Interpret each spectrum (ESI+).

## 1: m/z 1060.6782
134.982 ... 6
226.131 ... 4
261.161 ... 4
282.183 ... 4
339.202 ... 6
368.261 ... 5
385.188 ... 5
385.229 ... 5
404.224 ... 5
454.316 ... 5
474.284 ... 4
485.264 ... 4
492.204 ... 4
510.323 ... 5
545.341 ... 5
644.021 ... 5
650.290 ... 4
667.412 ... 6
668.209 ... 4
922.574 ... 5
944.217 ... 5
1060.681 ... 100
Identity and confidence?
C50H91N11NaO12+; most likely C50H91N11O12 as [M+Na]+. No structure assigned. Likely class: Polypeptides. This ion alone may not settle the call. Observed at 6.3 min.

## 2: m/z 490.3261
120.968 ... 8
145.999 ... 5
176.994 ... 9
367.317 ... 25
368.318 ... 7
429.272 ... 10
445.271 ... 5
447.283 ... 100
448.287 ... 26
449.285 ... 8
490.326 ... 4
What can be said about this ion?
The ion is C23H50NNaO6P+. This scan alone may not settle the call. Observed at 6.7 min.

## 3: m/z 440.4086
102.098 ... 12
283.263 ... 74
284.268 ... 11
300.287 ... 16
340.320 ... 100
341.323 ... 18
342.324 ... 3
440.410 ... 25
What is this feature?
The ion is C27H54NO3+. This scan alone may not settle the call. Observed at 6.7 min.

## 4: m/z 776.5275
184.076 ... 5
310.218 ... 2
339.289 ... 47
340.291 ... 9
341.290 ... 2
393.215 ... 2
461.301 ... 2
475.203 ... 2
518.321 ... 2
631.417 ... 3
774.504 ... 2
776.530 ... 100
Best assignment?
Best ion formula, uncertain: C38H71N7NaO8+. This ion alone may not settle the call. Observed at 6.0 min.
Annotated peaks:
776.530: C38H71N7NaO8+ (precursor)
341.290: C16H38N4NaO2+
184.076: C12H10NO+

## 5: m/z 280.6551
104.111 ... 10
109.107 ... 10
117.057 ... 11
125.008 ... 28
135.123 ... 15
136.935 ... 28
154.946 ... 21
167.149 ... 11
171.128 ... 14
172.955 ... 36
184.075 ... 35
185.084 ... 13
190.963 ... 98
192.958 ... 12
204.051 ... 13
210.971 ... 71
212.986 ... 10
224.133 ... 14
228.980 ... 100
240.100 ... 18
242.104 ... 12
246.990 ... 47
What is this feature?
Reads as inorganic or metal-containing ion. Observed at 6.1 min.

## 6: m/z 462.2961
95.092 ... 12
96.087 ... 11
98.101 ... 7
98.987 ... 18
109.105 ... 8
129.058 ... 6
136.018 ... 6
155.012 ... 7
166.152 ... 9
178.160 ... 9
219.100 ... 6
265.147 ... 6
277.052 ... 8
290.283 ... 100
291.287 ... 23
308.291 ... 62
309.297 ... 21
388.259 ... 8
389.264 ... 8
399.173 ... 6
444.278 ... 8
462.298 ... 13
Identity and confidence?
Best ion formula, uncertain: C23H45NO6P+. This scan alone may not settle the call. Observed at 5.9 min.

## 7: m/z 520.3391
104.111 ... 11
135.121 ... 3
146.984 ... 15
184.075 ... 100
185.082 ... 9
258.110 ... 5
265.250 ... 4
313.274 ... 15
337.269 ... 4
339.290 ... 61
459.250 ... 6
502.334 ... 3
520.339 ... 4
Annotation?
Tentatively the lipid LPC 18:2 (C26H50NO7P, [M+H]+). Observed at 5.9 min.
Annotated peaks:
520.339: C26H51NO7P+ (precursor)
339.290: C21H39O3+
313.274: C19H37O3+
258.110: C8H21NO6P+
185.082: C9H13O4+
184.075: C5H15NO4P+
146.984: C4H4O4P+

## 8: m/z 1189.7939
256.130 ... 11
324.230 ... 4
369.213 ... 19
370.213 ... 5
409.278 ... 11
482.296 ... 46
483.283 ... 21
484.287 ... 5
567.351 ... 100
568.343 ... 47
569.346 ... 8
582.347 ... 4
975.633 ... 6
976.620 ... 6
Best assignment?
Best ion formula, uncertain: C59H105N12O13+. This scan alone may not settle the call. Some main peaks are unassigned, so the spectrum may be mixed. Observed at 6.4 min.

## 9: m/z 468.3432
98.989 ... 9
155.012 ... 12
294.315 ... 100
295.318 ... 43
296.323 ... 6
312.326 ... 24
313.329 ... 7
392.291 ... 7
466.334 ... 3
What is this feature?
Tentatively the lipid LPE O-18:0 (C23H50NO6P, [M+H]+). This scan alone may not settle the call. Observed at 6.7 min.
Annotated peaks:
312.326: C20H42NO+
294.315: C20H40N+
155.012: C3H8O5P+

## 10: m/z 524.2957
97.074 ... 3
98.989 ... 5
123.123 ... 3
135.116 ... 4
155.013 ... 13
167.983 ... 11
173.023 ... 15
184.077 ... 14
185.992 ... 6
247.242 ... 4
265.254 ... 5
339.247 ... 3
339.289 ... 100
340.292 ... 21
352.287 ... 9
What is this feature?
Tentatively the lipid LPS 18:1 (C24H46NO9P, [M+H]+). Observed at 6.0 min.
Annotated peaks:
352.287: C21H38NO3+
339.289: C21H39O3+
265.254: C18H33O+
184.077: C12H10NO+

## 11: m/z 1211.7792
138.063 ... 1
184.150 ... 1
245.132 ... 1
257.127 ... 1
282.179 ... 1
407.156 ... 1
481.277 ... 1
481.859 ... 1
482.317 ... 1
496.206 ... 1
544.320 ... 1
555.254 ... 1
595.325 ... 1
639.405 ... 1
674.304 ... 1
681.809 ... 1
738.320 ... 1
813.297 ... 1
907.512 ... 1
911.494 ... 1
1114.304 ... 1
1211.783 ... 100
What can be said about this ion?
Tentatively Trichorozin-IV, CCC(C)C(NC(=O)C(CCC(N)=O)NC(=O)C(C)(C)NC(C)=O)C(=O)NC(CC(C)C)C(=O)NC(C)(C)C(=O)N1CCCC1C(=O)NC(C(=O)NC(CC(C)C)C(=O)NC(C)(C)C(=O)N1CCCC1C(=O)NC(CO)CC(C)C)C(C)CC or a related isomer (C59H104N12O13, [M+Na]+). This ion alone may not settle the call. Observed at 6.4 min.

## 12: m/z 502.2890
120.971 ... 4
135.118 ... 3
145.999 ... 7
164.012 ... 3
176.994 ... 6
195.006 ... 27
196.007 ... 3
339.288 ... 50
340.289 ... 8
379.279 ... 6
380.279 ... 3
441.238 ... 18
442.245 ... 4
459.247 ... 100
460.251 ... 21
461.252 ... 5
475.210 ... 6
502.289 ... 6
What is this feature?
The ion is C23H46NNaO7P+. Observed at 6.1 min.

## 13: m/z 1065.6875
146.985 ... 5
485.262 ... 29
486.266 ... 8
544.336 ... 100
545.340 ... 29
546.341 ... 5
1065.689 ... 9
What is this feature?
The ion is C52H104N2NaO14P2+. Some main peaks are unassigned, so the spectrum may be mixed. Observed at 6.1 min.

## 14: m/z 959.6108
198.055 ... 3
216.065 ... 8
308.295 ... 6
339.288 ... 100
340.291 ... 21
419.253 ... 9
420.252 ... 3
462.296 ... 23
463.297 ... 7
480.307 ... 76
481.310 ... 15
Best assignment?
The ion is C46H93N2O14P2+. Observed at 6.1 min.

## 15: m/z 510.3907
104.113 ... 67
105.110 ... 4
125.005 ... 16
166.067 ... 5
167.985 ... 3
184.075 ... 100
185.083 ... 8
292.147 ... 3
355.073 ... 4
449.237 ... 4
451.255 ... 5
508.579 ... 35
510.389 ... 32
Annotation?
C26H57NO6P+; most likely C26H56NO6P as [M+H]+. No structure assigned. Observed at 6.7 min.

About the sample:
Source: Trachymyrmex septentrionalis
Acquired on: impact
Sample metadata: extract: dichloromethane-methanol 2:1; treatment: Trichoderma sp. JKS1884; material: ant
Study: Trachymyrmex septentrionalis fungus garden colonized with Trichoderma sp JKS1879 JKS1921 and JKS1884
